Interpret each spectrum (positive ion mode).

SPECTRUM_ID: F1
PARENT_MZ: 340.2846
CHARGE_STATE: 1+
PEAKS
62.0603: 999 C2H8NO+
71.0856: 153 C5H11+
81.0699: 97 C6H9+
95.0855: 92 C7H11+
99.0805: 155 C6H11O+
147.1168: 77 C11H15+
242.2115: 95 C14H28NO2+
322.2738: 848 C20H36NO2+
323.2768: 87
340.2845: 324 C20H38NO3+ (precursor)
//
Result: Ion C20H38NO3+, likely [M+H]+ of C20H37NO3; structure open. Likely class: Organonitrogen compounds. RT 365 s.

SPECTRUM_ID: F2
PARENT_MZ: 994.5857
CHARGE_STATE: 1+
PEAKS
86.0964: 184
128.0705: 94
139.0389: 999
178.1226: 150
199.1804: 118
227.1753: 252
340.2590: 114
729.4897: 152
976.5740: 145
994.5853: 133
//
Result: Mass differences fit H2O to 976.5740. Small ions: 139.0389 C7H7O3+, 128.0705 C6H10NO2+, 86.0964 C5H12N+. Possible markers: 86.0964 (leucine or isoleucine immonium). RT 367 s.

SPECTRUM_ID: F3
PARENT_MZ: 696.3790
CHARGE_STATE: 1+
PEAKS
71.0856: 415 C5H11+
81.0699: 140 C6H9+
97.0285: 150 C5H5O2+
99.0805: 999 C6H11O+
127.0390: 388 C6H7O3+
199.1329: 225 C11H19O3+
243.1227: 149 C12H19O5+
245.2264: 277 C18H29+
263.2371: 393 C18H31O+
337.2737: 209 C21H37O3+
//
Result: Best ion formula, uncertain: C32H58NO15+. This scan alone may not settle the call. RT 368 s.

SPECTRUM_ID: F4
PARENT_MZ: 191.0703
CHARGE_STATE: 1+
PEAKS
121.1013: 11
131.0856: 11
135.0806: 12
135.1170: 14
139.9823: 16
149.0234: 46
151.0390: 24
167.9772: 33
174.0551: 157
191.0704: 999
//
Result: Probably not a sample metabolite as such: calcium adduct ion, CaC5H15N2O3+. RT 369 s.

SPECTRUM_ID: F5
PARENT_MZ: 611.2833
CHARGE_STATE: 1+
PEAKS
237.1209: 30 C10H18N2NaO3+
295.1053: 39 C15H16N2NaO3+
334.1736: 73 C15H25N3NaO4+
394.1737: 81 C20H25N3NaO4+
415.1627: 41
468.2255: 41 C27H31N3NaO3+
491.2265: 138 C25H32N4NaO5+
514.2313: 41 C28H33N3NaO5+
583.2889: 70 C32H40N4NaO5+
611.2829: 999 C33H40N4NaO6+ (precursor)
//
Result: Best ion formula, uncertain: C33H40N4NaO6+. RT 370 s.
Structure candidates for C33H40N4O6 [M+Na]+, most likely first: CC(C)C1NC(=O)C2CCCN2C(=O)C(Cc2ccccc2)NC(=O)C(Cc2ccccc2)OC(=O)C2CCCN2C1=O (in silico), p=0.13; other, p=0.87

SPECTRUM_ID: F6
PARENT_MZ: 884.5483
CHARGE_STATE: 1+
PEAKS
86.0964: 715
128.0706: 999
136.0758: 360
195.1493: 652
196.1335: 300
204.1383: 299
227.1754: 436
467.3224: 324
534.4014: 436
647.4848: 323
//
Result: Small ions: 136.0758 C8H10NO+, 128.0706 C6H10NO2+, 86.0964 C5H12N+. Possible markers: 136.0758 (tyrosine immonium), 86.0964 (leucine or isoleucine immonium). RT 371 s.

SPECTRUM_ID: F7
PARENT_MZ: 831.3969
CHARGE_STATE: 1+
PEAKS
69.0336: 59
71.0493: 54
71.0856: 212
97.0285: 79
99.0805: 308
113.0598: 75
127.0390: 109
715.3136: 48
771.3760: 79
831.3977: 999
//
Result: Mass differences fit C2H4O2 to 771.3760. Small ions: 127.0390 C6H7O3+, 113.0598 C6H9O2+, 99.0805 C6H11O+, 97.0285 C5H5O2+, 71.0856 C5H11+, 71.0493 C4H7O+, 69.0336 C4H5O+. RT 372 s.

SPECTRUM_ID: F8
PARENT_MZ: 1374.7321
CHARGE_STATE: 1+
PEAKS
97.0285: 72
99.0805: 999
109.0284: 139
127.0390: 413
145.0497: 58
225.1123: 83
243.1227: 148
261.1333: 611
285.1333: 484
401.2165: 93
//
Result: Small ions: 145.0497 C6H9O4+, 127.0390 C6H7O3+, 109.0284 C6H5O2+, 99.0805 C6H11O+, 97.0285 C5H5O2+. RT 374 s.

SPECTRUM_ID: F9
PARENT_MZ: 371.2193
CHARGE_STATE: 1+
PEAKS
71.0856: 15 C5H11+
101.0598: 25 C5H9O2+
111.0441: 22 C6H7O2+
111.0805: 62 C7H11O+
129.0546: 40 C6H9O3+
147.0652: 55 C6H11O4+
327.2293: 27 C20H32NaO2+
341.2085: 25 C20H30NaO3+
353.2086: 60 C21H30NaO3+
371.2190: 999 C21H32NaO4+ (precursor)
//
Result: Ion C21H32NaO4+, likely [M+Na]+ of C21H32O4; structure open. RT 374 s.

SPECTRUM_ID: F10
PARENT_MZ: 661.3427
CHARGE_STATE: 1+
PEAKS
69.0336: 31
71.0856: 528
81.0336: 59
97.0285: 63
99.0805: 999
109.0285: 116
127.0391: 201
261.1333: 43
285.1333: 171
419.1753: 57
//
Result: Tentative formulas, best first: C32H53O14+ 0.76. Under C32H53O14+: fragment formulas: 419.1753 C15H31O13+, 285.1333 C14H21O6+, 261.1333 C12H21O6+, 127.0391 C6H7O3+, 109.0285 C6H5O2+, 99.0805 C6H11O+, 97.0285 C5H5O2+, 81.0336 C5H5O+, 71.0856 C5H11+. RT 375 s.

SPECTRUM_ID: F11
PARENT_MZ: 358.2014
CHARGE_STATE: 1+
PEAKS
71.0856: 175 C5H11+
99.0805: 241 C6H11O+
127.0391: 155 C6H7O3+
135.0806: 158 C9H11O+
161.0962: 167 C11H13O+
177.0884: 65
191.1068: 999 C12H15O2+
192.1102: 79
214.1075: 77 C10H16NO4+
272.0808: 82
//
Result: Likely Bisphenol A diglycidyl ether, CC(C)(c1ccc(OCC2CO2)cc1)c1ccc(OCC2CO2)cc1 or a close isomer (C21H24O4, [M+NH4]+). Likely class: Benzene and substituted derivatives. RT 375 s.
Structure candidates for C21H24O4 [M+NH4]+, most likely first: Bisphenol A diglycidyl ether, CC(C)(c1ccc(OCC2CO2)cc1)c1ccc(OCC2CO2)cc1, p=0.26; other, p=0.74

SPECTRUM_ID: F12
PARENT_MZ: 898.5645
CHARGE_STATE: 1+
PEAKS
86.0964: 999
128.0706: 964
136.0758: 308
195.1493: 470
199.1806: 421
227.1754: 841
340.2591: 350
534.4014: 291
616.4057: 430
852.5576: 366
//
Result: Mass differences fit CH2O2 to 852.5576. Small ions: 136.0758 C8H10NO+, 128.0706 C6H10NO2+, 86.0964 C5H12N+. Possible markers: 136.0758 (tyrosine immonium), 86.0964 (leucine or isoleucine immonium). RT 376 s.

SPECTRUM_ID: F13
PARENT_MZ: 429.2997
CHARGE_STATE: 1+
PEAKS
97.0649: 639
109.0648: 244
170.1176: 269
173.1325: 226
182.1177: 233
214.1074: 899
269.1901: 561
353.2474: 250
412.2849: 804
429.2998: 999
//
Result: Ion C27H41O4+, likely [M+H]+ of C27H40O4; structure open. RT 378 s.

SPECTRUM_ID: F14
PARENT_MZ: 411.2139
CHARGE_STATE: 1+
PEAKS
83.0104: 58 C2H4NaO2+
105.0700: 66 C8H9+
147.1169: 81 C11H15+
163.0366: 167 C7H8NaO3+
182.1178: 69
214.1075: 101
271.1671: 481 C16H24NaO2+
351.1931: 63 C21H28NaO3+
371.2192: 160
411.2141: 999 C23H32NaO5+ (precursor)
//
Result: Ion C23H32NaO5+, likely [M+Na]+ of C23H32O5; structure open. RT 379 s.
Structure candidates for C23H32O5 [M+Na]+, most likely first: Tricycloalternarene b, CC(=O)OCC(C)=CCCC(C)C1=CCC2(C)OC3=C(CC12)C(=O)C(O)CC3, p=0.11; other, p=0.89

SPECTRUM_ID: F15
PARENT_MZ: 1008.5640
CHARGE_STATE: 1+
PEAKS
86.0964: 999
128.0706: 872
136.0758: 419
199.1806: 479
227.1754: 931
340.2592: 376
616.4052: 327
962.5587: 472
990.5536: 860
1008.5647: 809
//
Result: Mass differences fit H2O to 990.5536, CH2O2 to 962.5587. Small ions: 136.0758 C8H10NO+, 128.0706 C6H10NO2+, 86.0964 C5H12N+. Possible markers: 136.0758 (tyrosine immonium), 86.0964 (leucine or isoleucine immonium). RT 379 s.

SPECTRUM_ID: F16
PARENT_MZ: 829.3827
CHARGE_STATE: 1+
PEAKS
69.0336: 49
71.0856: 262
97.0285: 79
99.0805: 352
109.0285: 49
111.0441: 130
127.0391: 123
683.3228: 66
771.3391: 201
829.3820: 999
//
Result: Small ions: 127.0391 C6H7O3+, 111.0441 C6H7O2+, 109.0285 C6H5O2+, 99.0805 C6H11O+, 97.0285 C5H5O2+, 71.0856 C5H11+, 69.0336 C4H5O+. RT 380 s.

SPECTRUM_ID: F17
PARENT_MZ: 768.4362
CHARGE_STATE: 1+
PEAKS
69.0336: 91 C4H5O+
71.0856: 437 C5H11+
85.0284: 85 C4H5O2+
97.0285: 132 C5H5O2+
97.0649: 186 C6H9O+
99.0805: 999 C6H11O+
109.0285: 78 C6H5O2+
127.0390: 340 C6H7O3+
243.1228: 308 C12H19O5+
261.1335: 87 C12H21O6+
//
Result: Best ion formula, uncertain: C36H66NO16+. RT 381 s.

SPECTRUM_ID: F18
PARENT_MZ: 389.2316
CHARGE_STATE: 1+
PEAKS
107.0856: 130 C8H11+
109.1013: 999 C8H13+
111.0441: 232 C6H7O2+
123.0441: 133 C7H7O2+
141.0548: 160 C7H9O3+
147.1169: 180 C11H15+
189.1640: 148 C14H21+
247.1330: 134 C15H19O3+
311.2005: 205 C21H27O2+
329.2112: 767 C21H29O3+
//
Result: Ion C23H33O5+, likely [M+H]+ of C23H32O5; structure open. Likely class: Prenol lipids. RT 381 s.
Structure candidates for C23H32O5 [M+H]+, most likely first: Tricycloalternarene b, CC(=O)OCC(C)=CCCC(C)C1=CCC2(C)OC3=C(CC12)C(=O)C(O)CC3, p=0.11; CC(=O)OC(C)(C)C=CCC(C)C1=CCC2(C)OC3=C(CC12)C(=O)C(O)CC3 (in silico), p=0.04; CC(=O)OCC(C)=CCCC(C)C1=CCC2(C)OC3=C(CC12)C(=O)CCC3O (in silico), p=0.04; other, p=0.81

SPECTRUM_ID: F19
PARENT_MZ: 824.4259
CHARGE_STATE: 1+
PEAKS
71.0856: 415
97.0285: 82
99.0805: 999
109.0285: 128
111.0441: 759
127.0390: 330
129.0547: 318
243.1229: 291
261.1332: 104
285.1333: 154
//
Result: Small ions: 129.0547 C6H9O3+, 127.0390 C6H7O3+, 111.0441 C6H7O2+, 109.0285 C6H5O2+, 99.0805 C6H11O+, 97.0285 C5H5O2+, 71.0856 C5H11+. RT 381 s.

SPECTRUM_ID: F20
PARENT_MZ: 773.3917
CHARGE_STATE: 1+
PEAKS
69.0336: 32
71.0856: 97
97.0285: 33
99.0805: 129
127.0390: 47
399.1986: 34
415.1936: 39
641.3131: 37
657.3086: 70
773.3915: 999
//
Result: Small ions: 127.0390 C6H7O3+, 99.0805 C6H11O+, 97.0285 C5H5O2+, 71.0856 C5H11+, 69.0336 C4H5O+. RT 382 s.

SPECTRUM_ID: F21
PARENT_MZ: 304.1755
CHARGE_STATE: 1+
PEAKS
58.0654: 37
69.0336: 44 C4H5O+
71.0856: 44 C5H11+
91.0542: 106 C7H7+
99.0805: 52 C6H11O+
113.0597: 999 C6H9O2+
114.0631: 34
127.0391: 29
212.2373: 64
287.1655: 18
//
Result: Tentatively C=C(C)C(=O)OCCOCCOCCOC(=O)C(=C)C or a related isomer (C14H22O6, [M+NH4]+). Likely class: Carboxylic acids and derivatives. RT 382 s.
Structure candidates for C14H22O6 [M+NH4]+, most likely first: C=C(C)C(=O)OCCOCCOCCOC(=O)C(=C)C, p=0.43; other, p=0.57

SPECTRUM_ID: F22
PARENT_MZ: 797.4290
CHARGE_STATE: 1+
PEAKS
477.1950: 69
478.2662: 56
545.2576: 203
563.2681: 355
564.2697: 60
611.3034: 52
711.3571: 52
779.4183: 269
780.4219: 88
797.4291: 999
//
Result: Mass differences fit H2O to 779.4183. RT 384 s.

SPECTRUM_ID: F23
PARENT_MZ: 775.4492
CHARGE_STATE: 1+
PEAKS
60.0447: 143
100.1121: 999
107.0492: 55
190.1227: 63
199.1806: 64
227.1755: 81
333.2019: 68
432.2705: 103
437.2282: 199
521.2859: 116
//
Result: Small ions: 107.0492 C7H7O+, 100.1121 C6H14N+, 60.0447 C2H6NO+. RT 384 s.

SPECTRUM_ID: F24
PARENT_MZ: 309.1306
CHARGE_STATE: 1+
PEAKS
107.0856: 33 C8H11+
109.1012: 33 C8H13+
165.0910: 78 C10H13O2+
171.1017: 31 C9H15O3+
193.1222: 64 C12H17O2+
212.9721: 40
226.9512: 41
230.9823: 50
291.1987: 118
309.1308: 999 C14H22NaO6+ (precursor)
//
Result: Best ion formula, uncertain: C14H22NaO6+. This scan alone may not settle the call. RT 385 s.

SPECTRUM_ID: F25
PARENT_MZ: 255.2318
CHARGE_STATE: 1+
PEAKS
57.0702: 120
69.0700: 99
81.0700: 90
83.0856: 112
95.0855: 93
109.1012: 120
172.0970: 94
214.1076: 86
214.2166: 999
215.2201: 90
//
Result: Composition C16H31O2+; not identified further. Much of the strong signal is not assigned to this ion. RT 385 s.

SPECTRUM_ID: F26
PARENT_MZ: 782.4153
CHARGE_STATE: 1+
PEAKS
69.0336: 253 C4H5O+
71.0856: 452 C5H11+
85.0284: 85 C4H5O2+
97.0285: 115 C5H5O2+
99.0804: 999 C6H11O+
109.0285: 113 C6H5O2+
127.0390: 296 C6H7O3+
243.1227: 223 C12H19O5+
261.1334: 64 C12H21O6+
285.1332: 144 C14H21O6+
//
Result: Best ion formula, uncertain: C36H64NO17+. RT 385 s.

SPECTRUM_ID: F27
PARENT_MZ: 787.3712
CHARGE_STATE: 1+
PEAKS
69.0336: 112 C4H5O+
71.0856: 284 C5H11+
97.0285: 105 C5H5O2+
99.0805: 382 C6H11O+
127.0390: 164 C6H7O3+
145.0496: 61 C6H9O4+
184.0734: 100 C9H12O4+•
671.2876: 61 C30H48NaO15+
727.3498: 81 C34H56NaO15+
787.3712: 999 C36H60NaO17+ (precursor)
//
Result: Ion C36H60NaO17+, likely [M+Na]+ of C36H60O17; structure open. RT 386 s.

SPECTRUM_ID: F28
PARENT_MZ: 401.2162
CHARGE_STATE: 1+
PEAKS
71.0856: 842 C5H11+
81.0336: 91 C5H5O+
81.0700: 63 C6H9+
99.0805: 999 C6H11O+
103.0390: 64 C4H7O3+
109.0285: 160 C6H5O2+
127.0390: 444 C6H7O3+
201.1640: 131 C15H21+
207.0290: 119 C10H7O5+
285.1337: 75 C14H21O6+
//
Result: Ion C20H33O8+, likely [M+H]+ of C20H32O8; structure open. RT 386 s.

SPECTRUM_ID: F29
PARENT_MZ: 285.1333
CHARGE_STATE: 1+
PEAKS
71.0856: 802 C5H11+
81.0335: 129 C5H5O+
99.0805: 999 C6H11O+
100.0838: 34
109.0285: 109 C6H5O2+
127.0390: 119 C6H7O3+
175.1119: 72 C12H15O+
176.1152: 121
228.1464: 77
285.1331: 192 C14H21O6+ (precursor)
//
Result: Best ion formula, uncertain: C14H21O6+. RT 386 s.
Structure candidates for C14H20O6 [M+H]+, most likely first: CC(=O)OC1COC2C1OC1OC3(CCCCC3)OC12, p=0.13; other, p=0.87

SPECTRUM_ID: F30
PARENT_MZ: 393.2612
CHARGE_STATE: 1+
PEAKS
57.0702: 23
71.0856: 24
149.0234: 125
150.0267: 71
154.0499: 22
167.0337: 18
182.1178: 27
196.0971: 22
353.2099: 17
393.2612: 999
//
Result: Best ion formula, uncertain: C21H38NaO5+. This scan alone may not settle the call. RT 388 s.

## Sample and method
Source: Alternaria
Instrument: Q Exactive
Method: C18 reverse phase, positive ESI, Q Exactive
Extract: ethyl acetate
Time: 3 weeks
Material: fungal culture extract
Data set: Chemical and Genetic Fungal Diversity
Accession: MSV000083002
